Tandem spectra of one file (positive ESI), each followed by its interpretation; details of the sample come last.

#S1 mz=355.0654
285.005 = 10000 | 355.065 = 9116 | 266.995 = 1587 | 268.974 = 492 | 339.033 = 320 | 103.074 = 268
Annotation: Likely siloxane background ion. It comes off at 22.3 min.

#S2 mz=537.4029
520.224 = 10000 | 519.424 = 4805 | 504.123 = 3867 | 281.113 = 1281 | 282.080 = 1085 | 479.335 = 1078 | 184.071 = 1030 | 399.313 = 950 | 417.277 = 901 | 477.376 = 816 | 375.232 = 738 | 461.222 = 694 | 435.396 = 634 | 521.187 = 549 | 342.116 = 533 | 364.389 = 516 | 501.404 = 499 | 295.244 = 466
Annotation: Ion formula probably C27H58N2O6P+. Some main peaks are unassigned, so the spectrum may be mixed. It comes off at 23.9 min.

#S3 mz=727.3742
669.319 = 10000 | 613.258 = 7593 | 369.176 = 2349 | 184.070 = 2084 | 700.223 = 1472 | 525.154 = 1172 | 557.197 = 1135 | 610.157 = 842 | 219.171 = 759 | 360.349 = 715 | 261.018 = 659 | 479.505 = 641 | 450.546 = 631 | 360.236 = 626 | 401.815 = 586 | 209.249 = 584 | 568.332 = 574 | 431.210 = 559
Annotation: Formula candidates: C46H51N2O6+ 0.09. It comes off at 23.9 min.

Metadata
Organism or sample type: Homo sapiens
MS platform: LTQ Orbitrap Velos
Sample: treatment: pandemic H1N1 influenza virus (Cal04); strain: Calu-3; method: lipidomics LC-MS/MS, positive mode, C18 column, LTQ Orbitrap Velos; material: cultured lung cells, lipid extract; time: 48 h; extract: MPLEx chloroform/methanol, organic phase (lipids)
Dataset: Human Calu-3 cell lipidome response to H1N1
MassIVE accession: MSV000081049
